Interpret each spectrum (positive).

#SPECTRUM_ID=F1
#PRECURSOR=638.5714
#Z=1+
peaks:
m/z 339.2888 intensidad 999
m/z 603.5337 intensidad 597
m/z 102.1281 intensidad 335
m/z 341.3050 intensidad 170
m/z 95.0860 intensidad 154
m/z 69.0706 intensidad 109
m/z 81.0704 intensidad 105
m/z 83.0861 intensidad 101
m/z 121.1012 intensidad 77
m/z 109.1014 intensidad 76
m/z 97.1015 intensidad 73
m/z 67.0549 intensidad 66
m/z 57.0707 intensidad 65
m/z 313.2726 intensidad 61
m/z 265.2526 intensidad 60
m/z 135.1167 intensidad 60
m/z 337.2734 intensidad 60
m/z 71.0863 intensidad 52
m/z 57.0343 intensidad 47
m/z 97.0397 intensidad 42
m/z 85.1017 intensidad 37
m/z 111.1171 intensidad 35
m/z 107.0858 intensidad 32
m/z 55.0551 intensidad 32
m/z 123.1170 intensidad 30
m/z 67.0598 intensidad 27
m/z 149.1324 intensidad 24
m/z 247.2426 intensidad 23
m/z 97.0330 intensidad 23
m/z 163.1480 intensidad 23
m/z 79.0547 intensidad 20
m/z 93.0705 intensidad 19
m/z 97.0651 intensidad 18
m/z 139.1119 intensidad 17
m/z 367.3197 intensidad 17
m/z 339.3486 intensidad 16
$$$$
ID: The ion is C39H76NO5+. Observed at 884 s. Collision energy 30.

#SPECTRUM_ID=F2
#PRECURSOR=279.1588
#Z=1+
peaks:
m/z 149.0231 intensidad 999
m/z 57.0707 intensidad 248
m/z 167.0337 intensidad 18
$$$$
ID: Ion C16H23O4+, likely [M+H]+ of C16H22O4; structure open. Observed at 886 s. Collision energy 30.
Peak assignments: m/z 57.0707 C4H9+; m/z 149.0231 C8H5O3+
Chance of each structure for C16H22O4 [M+H]+: Dibutyl phthalate, CCCCOC(=O)c1ccccc1C(=O)OCCCC 0.30; Diisobutyl phthalate, CC(C)COC(=O)c1ccccc1C(=O)OCC(C)C 0.11; not listed 0.59

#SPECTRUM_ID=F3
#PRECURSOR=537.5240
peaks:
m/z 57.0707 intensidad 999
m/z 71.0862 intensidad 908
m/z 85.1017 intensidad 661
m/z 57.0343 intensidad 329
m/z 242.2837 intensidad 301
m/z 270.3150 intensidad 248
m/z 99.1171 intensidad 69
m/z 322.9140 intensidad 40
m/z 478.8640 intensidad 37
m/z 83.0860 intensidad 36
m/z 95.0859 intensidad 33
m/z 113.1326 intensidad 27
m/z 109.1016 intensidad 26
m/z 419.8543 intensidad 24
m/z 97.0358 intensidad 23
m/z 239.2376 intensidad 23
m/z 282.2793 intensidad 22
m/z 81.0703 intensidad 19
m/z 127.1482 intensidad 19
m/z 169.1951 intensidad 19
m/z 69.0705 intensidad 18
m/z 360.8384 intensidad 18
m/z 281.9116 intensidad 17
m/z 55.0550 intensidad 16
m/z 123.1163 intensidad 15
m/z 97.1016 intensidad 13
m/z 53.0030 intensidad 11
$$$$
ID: Best ion formula, uncertain: C35H69O3+. The spectrum may be mixed. Observed at 886 s. Collision energy 30.
Peak assignments: m/z 57.0343 C3H5O+; m/z 57.0707 C4H9+; m/z 71.0862 C5H11+; m/z 85.1017 C6H13+; m/z 99.1171 C7H15+

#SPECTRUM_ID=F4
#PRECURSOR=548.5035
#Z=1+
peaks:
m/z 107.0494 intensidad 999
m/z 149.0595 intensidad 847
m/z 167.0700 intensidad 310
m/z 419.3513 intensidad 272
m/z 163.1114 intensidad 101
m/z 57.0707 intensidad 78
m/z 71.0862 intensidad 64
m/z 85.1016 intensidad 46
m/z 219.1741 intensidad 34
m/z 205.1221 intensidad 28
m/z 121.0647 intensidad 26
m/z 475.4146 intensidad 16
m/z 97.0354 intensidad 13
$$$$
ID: Likely Irganox 1076, CCCCCCCCCCCCCCCCCCOC(=O)CCc1cc(C(C)(C)C)c(O)c(C(C)(C)C)c1 or a close isomer (C35H62O3, [M+NH4]+). Class: Fatty Acyls. Observed at 881 s. Collision energy 30.
Peak assignments: m/z 57.0707 C4H9+; m/z 71.0862 C5H11+; m/z 85.1016 C6H13+; m/z 107.0494 C7H7O+; m/z 149.0595 C9H9O2+; m/z 163.1114 C11H15O+; m/z 167.0700 C9H11O3+
Chance of each structure for C35H62O3 [M+NH4]+: Irganox 1076, CCCCCCCCCCCCCCCCCCOC(=O)CCc1cc(C(C)(C)C)c(O)c(C(C)(C)C)c1 0.83; not listed 0.17

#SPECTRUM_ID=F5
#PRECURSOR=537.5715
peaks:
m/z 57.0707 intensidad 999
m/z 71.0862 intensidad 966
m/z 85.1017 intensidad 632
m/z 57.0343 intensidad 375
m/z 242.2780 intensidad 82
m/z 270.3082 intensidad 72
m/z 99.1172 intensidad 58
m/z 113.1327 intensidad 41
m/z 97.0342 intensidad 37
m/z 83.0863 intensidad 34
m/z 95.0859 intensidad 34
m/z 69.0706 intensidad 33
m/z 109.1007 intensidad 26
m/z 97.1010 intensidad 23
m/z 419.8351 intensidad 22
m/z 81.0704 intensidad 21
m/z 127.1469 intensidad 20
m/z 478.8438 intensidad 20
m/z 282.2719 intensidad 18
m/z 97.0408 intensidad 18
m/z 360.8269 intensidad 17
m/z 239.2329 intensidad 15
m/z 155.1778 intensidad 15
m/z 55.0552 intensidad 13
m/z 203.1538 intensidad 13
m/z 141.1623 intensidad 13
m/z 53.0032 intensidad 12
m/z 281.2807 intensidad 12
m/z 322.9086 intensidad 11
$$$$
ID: Tentatively 1-hexadecyl-3-octadecylurea, CCCCCCCCCCCCCCCCCCNC(=O)NCCCCCCCCCCCCCCCC or a related isomer (C35H72N2O, [M+H]+). A better scan would help confirm this. The spectrum may be mixed. Observed at 891 s. Collision energy 30.
Peak assignments: m/z 57.0343 C3H5O+; m/z 57.0707 C4H9+; m/z 71.0862 C5H11+; m/z 85.1017 C6H13+; m/z 99.1172 C7H15+; m/z 113.1327 C8H17+
Chance of each structure for C35H72N2O [M+H]+: 1-hexadecyl-3-octadecylurea, CCCCCCCCCCCCCCCCCCNC(=O)NCCCCCCCCCCCCCCCC 0.59; not listed 0.41

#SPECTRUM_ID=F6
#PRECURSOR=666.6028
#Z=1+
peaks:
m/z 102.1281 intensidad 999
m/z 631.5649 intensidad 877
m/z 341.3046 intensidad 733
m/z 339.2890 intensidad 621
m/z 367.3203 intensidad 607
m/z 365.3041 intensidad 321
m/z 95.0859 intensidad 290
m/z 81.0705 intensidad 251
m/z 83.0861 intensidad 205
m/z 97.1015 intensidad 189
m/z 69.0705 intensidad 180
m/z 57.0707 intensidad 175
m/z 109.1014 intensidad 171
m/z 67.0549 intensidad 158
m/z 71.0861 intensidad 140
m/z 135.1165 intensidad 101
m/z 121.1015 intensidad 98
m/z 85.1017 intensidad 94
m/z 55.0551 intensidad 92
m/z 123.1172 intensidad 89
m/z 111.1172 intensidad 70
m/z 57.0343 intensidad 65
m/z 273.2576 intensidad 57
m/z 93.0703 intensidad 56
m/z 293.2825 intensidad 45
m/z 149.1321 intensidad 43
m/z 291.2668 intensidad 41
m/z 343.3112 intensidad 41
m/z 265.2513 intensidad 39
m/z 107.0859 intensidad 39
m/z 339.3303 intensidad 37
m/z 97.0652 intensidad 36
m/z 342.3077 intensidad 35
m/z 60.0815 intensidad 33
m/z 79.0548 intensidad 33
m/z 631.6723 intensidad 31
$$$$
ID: The ion is C41H80NO5+. Observed at 894 s. Collision energy 30.

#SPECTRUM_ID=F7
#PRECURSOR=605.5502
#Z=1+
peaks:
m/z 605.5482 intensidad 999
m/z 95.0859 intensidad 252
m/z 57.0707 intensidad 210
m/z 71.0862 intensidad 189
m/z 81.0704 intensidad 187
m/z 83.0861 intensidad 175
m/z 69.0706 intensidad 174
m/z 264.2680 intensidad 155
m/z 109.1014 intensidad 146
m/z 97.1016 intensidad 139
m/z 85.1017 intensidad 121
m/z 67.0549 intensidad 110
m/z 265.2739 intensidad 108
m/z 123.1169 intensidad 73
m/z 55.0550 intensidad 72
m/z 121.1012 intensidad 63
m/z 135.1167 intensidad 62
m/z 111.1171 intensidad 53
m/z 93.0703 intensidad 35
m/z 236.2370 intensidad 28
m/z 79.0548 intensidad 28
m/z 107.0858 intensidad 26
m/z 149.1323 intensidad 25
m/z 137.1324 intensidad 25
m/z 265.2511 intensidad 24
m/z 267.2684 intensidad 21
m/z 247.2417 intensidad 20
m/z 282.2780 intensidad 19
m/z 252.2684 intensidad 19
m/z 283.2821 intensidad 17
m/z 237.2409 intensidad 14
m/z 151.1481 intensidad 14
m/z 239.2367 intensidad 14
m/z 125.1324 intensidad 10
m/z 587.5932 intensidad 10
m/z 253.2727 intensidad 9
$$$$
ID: By mass alone: 151.1481 C11H19+, 137.1324 C10H17+, 135.1167 C10H15+, 123.1169 C9H15+, 121.1012 C9H13+, 111.1171 C8H15+, 109.1014 C8H13+, 107.0858 C8H11+, 97.1016 C7H13+, 95.0859 C7H11+, 93.0703 C7H9+, 85.1017 C6H13+, 83.0861 C6H11+, 81.0704 C6H9+, 79.0548 C6H7+. Observed at 890 s. Collision energy 30.

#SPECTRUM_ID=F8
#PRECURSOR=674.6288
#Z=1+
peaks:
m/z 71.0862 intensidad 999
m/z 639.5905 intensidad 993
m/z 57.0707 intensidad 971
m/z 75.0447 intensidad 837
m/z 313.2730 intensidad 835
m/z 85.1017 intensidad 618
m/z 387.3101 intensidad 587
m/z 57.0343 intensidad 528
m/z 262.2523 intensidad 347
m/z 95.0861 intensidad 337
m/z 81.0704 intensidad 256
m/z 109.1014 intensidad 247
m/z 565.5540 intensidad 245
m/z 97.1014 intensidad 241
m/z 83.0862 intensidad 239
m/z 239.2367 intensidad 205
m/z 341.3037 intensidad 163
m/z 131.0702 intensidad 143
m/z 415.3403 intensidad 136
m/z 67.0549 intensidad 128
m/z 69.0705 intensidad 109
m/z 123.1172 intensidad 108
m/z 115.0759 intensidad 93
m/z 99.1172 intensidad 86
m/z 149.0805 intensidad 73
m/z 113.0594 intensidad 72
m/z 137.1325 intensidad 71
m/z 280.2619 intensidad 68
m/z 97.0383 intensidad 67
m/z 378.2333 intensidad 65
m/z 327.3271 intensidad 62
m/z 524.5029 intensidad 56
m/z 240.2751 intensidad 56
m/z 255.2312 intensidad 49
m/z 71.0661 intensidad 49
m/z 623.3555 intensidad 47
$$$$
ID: By mass alone: 137.1325 C10H17+, 131.0702 C6H11O3+, 123.1172 C9H15+, 115.0759 C6H11O2+, 109.1014 C8H13+, 99.1172 C7H15+, 97.1014 C7H13+, 95.0861 C7H11+, 85.1017 C6H13+, 83.0862 C6H11+, 81.0704 C6H9+, 75.0447 C3H7O2+, 69.0705 C5H9+. Observed at 890 s. Collision energy 30.

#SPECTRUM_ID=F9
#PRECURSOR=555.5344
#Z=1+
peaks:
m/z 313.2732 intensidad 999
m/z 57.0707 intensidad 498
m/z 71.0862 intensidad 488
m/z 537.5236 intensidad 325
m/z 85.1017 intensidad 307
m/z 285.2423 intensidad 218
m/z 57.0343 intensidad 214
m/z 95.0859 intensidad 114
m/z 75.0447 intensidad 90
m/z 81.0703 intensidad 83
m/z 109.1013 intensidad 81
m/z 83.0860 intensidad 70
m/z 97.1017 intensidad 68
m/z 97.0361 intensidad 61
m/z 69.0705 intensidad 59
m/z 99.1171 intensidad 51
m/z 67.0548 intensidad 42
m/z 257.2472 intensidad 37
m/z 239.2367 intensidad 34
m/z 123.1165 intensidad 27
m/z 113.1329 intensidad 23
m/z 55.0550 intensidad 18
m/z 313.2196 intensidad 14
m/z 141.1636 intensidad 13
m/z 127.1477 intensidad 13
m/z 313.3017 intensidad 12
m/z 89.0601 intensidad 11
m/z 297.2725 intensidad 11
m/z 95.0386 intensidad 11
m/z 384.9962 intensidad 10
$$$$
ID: The ion is C35H71O4+. Observed at 885 s. Collision energy 30.
Peak assignments: m/z 57.0343 C3H5O+; m/z 57.0707 C4H9+; m/z 67.0548 C5H7+; m/z 69.0705 C5H9+; m/z 71.0862 C5H11+; m/z 75.0447 C3H7O2+; m/z 81.0703 C6H9+; m/z 83.0860 C6H11+; m/z 85.1017 C6H13+; m/z 95.0859 C7H11+; m/z 97.1017 C7H13+; m/z 99.1171 C7H15+; m/z 109.1013 C8H13+; m/z 285.2423 C17H33O3+

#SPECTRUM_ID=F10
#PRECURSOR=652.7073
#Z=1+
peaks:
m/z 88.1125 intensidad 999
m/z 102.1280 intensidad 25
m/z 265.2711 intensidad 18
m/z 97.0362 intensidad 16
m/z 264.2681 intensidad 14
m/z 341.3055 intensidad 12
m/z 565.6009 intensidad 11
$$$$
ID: By mass alone: 88.1125 C5H14N+. Ranked ion formulas (unconfirmed): C42H90N3O+ 0.39. Observed at 896 s. Collision energy 30.

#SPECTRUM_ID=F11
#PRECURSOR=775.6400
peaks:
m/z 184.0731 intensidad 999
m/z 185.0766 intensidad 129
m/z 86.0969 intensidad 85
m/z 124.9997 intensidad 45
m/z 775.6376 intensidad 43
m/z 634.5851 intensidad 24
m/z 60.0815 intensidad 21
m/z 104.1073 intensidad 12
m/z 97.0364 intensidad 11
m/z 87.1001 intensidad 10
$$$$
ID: [M+H]+ of PC O-36:1, C44H88NO7P. The selected precursor is its M+1 isotope peak. Observed at 885 s. Collision energy 30.

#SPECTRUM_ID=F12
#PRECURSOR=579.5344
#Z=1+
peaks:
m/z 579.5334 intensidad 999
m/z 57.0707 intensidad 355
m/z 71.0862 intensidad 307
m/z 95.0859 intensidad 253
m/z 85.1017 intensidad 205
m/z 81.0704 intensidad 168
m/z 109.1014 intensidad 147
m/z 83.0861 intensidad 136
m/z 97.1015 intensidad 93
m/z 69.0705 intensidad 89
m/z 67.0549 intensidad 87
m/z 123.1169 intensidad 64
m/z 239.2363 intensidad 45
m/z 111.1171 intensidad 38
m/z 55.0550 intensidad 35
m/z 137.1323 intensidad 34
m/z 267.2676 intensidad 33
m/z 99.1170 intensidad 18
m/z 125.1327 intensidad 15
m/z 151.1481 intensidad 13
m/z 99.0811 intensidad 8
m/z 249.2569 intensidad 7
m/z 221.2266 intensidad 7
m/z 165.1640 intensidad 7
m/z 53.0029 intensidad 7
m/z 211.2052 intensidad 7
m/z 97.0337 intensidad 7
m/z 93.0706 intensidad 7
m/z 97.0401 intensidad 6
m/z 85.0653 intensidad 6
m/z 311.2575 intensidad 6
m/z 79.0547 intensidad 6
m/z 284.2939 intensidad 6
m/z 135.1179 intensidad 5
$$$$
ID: Ion C37H71O4+, likely [M+H-H2O]+ of C37H72O5; structure open. Class: Glycerolipids. Observed at 887 s. Collision energy 30.
Peak assignments: m/z 55.0550 C4H7+; m/z 57.0707 C4H9+; m/z 67.0549 C5H7+; m/z 69.0705 C5H9+; m/z 71.0862 C5H11+; m/z 81.0704 C6H9+; m/z 83.0861 C6H11+; m/z 85.1017 C6H13+; m/z 95.0859 C7H11+; m/z 97.1015 C7H13+; m/z 99.1170 C7H15+; m/z 109.1014 C8H13+; m/z 111.1171 C8H15+; m/z 123.1169 C9H15+; m/z 125.1327 C9H17+; m/z 137.1323 C10H17+; m/z 579.5334 precursor

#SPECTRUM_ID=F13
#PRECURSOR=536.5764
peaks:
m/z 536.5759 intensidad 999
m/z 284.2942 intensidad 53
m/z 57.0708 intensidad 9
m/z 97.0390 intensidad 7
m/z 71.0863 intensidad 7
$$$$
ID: Best ion formula, uncertain: C36H74NO+. Observed at 894 s. Collision energy 30.

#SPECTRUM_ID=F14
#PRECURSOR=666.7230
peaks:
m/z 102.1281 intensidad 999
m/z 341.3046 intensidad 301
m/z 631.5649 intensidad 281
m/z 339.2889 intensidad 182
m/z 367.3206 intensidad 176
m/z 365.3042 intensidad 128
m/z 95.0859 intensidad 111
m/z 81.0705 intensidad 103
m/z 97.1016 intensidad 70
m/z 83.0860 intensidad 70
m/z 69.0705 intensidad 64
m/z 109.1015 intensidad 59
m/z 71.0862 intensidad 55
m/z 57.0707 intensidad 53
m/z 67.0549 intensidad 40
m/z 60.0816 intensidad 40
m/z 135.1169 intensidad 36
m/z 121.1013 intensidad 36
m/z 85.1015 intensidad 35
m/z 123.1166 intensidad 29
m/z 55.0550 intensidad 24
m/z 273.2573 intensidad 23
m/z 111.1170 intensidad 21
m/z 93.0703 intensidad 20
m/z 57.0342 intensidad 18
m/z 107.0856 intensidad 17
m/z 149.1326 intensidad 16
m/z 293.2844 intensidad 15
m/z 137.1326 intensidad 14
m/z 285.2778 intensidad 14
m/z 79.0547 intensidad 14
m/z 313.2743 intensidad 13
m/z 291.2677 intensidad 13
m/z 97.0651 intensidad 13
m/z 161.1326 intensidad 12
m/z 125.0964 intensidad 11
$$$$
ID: By mass alone: 109.1015 C8H13+, 102.1281 C6H16N+, 97.1016 C7H13+, 95.0859 C7H11+, 83.0860 C6H11+, 81.0705 C6H9+, 71.0862 C5H11+. The spectrum may be mixed. Observed at 895 s. Collision energy 30.

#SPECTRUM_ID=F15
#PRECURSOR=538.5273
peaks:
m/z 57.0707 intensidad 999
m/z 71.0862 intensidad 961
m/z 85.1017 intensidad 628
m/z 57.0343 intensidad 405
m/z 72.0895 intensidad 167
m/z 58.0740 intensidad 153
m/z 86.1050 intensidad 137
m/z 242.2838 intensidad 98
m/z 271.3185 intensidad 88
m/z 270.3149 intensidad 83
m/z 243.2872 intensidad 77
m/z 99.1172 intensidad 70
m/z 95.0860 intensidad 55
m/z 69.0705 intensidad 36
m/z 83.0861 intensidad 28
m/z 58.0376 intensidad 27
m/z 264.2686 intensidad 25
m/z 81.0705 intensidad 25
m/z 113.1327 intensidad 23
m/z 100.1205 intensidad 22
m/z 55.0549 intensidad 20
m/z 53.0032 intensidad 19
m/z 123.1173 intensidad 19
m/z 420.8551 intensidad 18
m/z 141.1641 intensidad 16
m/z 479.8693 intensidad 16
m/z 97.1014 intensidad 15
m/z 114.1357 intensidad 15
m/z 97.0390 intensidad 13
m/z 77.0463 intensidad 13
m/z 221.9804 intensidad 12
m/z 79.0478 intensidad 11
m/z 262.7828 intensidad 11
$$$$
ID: By mass alone: 99.1172 C7H15+, 95.0860 C7H11+, 85.1017 C6H13+, 71.0862 C5H11+. Observed at 889 s. Collision energy 30.

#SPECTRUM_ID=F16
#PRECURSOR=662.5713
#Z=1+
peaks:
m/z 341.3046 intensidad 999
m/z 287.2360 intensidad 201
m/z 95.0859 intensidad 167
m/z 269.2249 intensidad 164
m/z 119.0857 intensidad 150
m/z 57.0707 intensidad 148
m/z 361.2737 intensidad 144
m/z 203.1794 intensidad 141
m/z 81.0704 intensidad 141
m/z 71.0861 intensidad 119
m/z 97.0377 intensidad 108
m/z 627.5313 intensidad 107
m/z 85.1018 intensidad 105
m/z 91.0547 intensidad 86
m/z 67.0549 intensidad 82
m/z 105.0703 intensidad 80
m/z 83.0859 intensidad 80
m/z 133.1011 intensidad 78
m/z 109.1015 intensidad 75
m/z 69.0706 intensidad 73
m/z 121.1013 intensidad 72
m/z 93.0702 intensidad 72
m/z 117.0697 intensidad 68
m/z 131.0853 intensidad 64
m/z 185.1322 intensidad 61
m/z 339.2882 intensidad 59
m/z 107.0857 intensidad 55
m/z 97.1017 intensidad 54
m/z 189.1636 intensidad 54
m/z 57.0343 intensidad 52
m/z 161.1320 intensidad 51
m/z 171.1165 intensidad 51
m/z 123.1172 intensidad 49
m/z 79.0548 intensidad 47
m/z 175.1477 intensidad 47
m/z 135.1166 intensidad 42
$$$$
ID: Best ion formula, uncertain: C41H76NO5+. Observed at 885 s. Collision energy 30.

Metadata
Species: Mus musculus
Mass spectrometer: Thermo Q Exactive Plus Orbitrap
Method: positive ionization, reversed phase lipidomics
Strain: N2A Piezo1 knockout cell line
Time: 48 hours after transfection
Material: Neuro2A cells
This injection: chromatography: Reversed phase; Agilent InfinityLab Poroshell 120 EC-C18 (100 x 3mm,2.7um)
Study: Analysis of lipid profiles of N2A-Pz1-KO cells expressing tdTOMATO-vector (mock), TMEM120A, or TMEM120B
